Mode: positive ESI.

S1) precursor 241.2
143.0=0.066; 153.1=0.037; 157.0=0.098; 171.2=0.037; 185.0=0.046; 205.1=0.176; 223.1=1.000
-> Ion formula probably C15H29O2+. This spectrum alone may not be enough to confirm it. tR 5955 s. Energy setting: 35.

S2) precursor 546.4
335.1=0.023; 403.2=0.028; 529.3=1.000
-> Ion formula probably C29H56NO8+. This spectrum alone may not be enough to confirm it. tR 5689 s. Energy setting: 35.

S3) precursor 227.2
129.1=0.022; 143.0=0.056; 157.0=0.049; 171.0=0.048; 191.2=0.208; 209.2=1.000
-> Ion formula probably C14H27O2+. This spectrum alone may not be enough to confirm it. tR 5814 s. Energy setting: 35.

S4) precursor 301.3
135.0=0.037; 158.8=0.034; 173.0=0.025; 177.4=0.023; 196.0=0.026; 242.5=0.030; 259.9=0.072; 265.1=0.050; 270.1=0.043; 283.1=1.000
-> Ion formula probably C18H37O3+. This spectrum alone may not be enough to confirm it. tR 6009 s. Energy setting: 35.

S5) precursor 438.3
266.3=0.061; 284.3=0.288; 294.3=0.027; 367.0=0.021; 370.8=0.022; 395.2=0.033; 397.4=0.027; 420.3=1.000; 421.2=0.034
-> Ion formula probably C21H45NO6P+. This spectrum alone may not be enough to confirm it. tR 5914 s. Energy setting: 35.

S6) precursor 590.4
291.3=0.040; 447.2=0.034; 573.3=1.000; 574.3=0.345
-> Ion formula probably C31H60NO9+. This spectrum alone may not be enough to confirm it. tR 5692 s. Energy setting: 35.

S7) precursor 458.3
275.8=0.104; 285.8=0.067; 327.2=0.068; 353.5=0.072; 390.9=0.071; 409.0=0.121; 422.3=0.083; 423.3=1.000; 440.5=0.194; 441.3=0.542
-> Ion formula probably C25H48NO6+. This spectrum alone may not be enough to confirm it. tR 5969 s. Energy setting: 35.

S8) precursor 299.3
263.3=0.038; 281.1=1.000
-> Ion formula probably C18H35O3+. Possibly formed in the source. tR 5823 s. Energy setting: 35.

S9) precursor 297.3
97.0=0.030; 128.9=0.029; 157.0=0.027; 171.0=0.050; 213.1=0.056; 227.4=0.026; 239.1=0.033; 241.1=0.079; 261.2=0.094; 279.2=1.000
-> Ion formula probably C19H37O2+. This spectrum alone may not be enough to confirm it. tR 5962 s. Energy setting: 35.

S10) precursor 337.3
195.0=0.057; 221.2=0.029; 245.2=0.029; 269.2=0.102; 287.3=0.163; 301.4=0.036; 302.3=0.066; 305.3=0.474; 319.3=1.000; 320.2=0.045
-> Ion formula probably C21H37O3+. This spectrum alone may not be enough to confirm it. tR 6063 s. Energy setting: 35.

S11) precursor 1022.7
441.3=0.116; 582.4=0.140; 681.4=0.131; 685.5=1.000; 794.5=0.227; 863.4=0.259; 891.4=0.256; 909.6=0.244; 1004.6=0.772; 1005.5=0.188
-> Ion formula probably C52H92N7O13+. This spectrum alone may not be enough to confirm it. tR 6069 s. Energy setting: 35.
Candidates for C52H91N7O13 [M+H]+, with the chance of each: Surfactin B, CC(C)CCCCCCCCC1CC(=O)NC(CCC(=O)O)C(=O)NC(CC(C)C)C(=O)NC(CC(C)C)C(=O)NC(C(C)C)C(=O)NC(CC(=O)O)C(=O)NC(CC(C)C)C(=O)NC(CC(C)C)C(=O)O1: 9%; CCC(C)C1NC(=O)C(CC(C)C)NC(=O)C(CC(=O)O)NC(=O)C(C(C)C)NC(=O)C(CC(C)C)NC(=O)C(CC(C)C)NC(=O)C(CCC(=O)O)NC(=O)CC(CCCCCCCCC(C)C)OC1=O: 6%; Surfactin, CCCCCCCCCCCC1CC(=O)NC(CCC(=O)O)C(=O)NC(CC(C)C)C(=O)NC(CC(C)C)C(=O)NC(C(C)C)C(=O)NC(CC(=O)O)C(=O)NC(CC(C)C)C(=O)NC(CC(C)C)C(=O)O1: 3%; none of these: 82%

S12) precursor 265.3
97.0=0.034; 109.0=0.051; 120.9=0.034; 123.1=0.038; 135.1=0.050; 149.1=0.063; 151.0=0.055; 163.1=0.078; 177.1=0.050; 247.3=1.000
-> Ion formula probably C18H33O+. This ion alone may not settle the call. tR 5717 s. Energy setting: 35.

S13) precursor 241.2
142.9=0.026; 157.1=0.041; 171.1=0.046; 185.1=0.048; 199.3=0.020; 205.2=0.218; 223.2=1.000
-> Ion formula probably C15H29O2+. This spectrum alone may not be enough to confirm it. tR 6015 s. Energy setting: 35.

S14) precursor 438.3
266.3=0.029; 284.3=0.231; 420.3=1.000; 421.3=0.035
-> Ion formula probably C21H45NO6P+. This spectrum alone may not be enough to confirm it. tR 5964 s. Energy setting: 35.

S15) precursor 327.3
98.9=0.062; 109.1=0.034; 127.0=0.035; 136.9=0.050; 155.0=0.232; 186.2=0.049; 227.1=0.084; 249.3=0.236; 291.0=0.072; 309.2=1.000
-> Ion formula probably C19H35O4+. This spectrum alone may not be enough to confirm it. tR 6002 s. Energy setting: 35.

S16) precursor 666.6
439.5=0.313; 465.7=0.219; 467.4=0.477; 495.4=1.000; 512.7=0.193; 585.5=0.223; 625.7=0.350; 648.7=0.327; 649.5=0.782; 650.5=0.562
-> Ion formula probably C41H80NO5+. This spectrum alone may not be enough to confirm it. tR 5993 s. Energy setting: 35.

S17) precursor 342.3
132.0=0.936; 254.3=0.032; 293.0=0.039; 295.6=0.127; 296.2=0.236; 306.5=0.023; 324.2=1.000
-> Ion formula probably C20H40NO3+. This spectrum alone may not be enough to confirm it. tR 6007 s. Energy setting: 35.

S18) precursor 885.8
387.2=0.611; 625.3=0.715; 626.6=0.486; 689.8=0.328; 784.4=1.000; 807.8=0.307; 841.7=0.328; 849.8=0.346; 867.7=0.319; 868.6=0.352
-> Ion formula probably C57H105O6+. A better scan would help confirm this. tR 6000 s. Energy setting: 35.

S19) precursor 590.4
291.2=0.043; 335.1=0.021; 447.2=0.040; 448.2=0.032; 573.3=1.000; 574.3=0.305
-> Ion formula probably C31H60NO9+. This spectrum alone may not be enough to confirm it. tR 5751 s. Energy setting: 35.

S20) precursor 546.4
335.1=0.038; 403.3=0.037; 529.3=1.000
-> Ion formula probably C29H56NO8+. This spectrum alone may not be enough to confirm it. tR 5710 s. Energy setting: 35.

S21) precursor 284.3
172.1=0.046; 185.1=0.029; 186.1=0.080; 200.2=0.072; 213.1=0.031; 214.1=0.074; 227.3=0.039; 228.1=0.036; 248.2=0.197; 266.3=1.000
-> Ion formula probably C18H35O2+. What was isolated is the M+1 isotope of that ion. tR 5725 s. Energy setting: 35.

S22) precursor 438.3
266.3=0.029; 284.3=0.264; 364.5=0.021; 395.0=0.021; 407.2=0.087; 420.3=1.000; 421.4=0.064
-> Ion formula probably C21H45NO6P+. This spectrum alone may not be enough to confirm it. tR 5989 s. Energy setting: 35.

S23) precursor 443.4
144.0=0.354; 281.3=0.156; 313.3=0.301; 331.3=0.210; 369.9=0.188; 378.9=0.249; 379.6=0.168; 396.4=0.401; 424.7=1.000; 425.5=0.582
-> Ion formula probably C29H47O3+. This spectrum alone may not be enough to confirm it. tR 6032 s. Energy setting: 35.

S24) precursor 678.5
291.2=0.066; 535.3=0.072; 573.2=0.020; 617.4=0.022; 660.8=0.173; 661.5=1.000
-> Ion formula probably C35H68NO11+. This spectrum alone may not be enough to confirm it. tR 5728 s. Energy setting: 35.

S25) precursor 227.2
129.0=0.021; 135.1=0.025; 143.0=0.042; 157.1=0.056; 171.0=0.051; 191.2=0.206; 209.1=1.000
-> Ion formula probably C14H27O2+. This spectrum alone may not be enough to confirm it. tR 5768 s. Energy setting: 35.

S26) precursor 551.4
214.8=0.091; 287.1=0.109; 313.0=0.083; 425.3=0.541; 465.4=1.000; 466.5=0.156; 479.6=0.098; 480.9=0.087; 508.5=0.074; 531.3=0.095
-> Ion formula probably C29H52NaO8+. This spectrum alone may not be enough to confirm it. tR 5724 s. Energy setting: 35.

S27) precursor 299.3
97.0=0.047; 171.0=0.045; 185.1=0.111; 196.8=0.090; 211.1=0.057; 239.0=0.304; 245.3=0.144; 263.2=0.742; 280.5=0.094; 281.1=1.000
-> Ion formula probably C18H35O3+. This spectrum alone may not be enough to confirm it. tR 5960 s. Energy setting: 35.

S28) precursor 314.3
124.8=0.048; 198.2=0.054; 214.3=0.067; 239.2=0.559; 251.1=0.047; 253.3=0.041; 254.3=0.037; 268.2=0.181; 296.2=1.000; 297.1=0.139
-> Ion formula probably C18H36NO3+. This spectrum alone may not be enough to confirm it. tR 5968 s. Energy setting: 35.

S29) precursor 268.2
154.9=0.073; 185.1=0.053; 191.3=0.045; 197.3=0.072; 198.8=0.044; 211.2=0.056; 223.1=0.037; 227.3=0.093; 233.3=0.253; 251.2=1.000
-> Ion formula probably C16H30NO2+. This spectrum alone may not be enough to confirm it. tR 5782 s. Energy setting: 35.

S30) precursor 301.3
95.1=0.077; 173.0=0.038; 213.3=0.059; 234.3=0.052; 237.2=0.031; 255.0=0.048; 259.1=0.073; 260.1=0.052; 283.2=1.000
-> Ion formula probably C18H37O3+. This spectrum alone may not be enough to confirm it. tR 5692 s. Energy setting: 35.

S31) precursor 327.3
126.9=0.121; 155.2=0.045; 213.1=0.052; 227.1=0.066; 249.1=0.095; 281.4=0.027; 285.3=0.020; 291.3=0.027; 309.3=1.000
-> Ion formula probably C19H35O4+. This spectrum alone may not be enough to confirm it. The spectrum may be mixed. tR 5948 s. Energy setting: 35.

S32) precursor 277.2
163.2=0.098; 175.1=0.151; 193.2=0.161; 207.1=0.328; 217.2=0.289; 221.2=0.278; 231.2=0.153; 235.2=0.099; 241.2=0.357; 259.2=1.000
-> Ion formula probably C18H29O2+. This spectrum alone may not be enough to confirm it. tR 6015 s. Energy setting: 35.

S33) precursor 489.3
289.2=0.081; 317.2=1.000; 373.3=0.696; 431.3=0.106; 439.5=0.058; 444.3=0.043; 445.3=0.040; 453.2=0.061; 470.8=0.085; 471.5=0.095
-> Ion formula probably C27H46NaO6+. This spectrum alone may not be enough to confirm it. tR 6026 s. Energy setting: 35.

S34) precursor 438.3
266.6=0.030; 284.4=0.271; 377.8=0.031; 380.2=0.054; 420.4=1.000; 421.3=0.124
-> Ion formula probably C21H45NO6P+. This spectrum alone may not be enough to confirm it. tR 5892 s. Energy setting: 35.

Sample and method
Listed for the study as a whole: food metagenome, blank sample
Instrument: LTQ-FT (Thermo Fisher Scientific)
Sample: organism: food metagenome; food: Cheese (Parmesan)
Data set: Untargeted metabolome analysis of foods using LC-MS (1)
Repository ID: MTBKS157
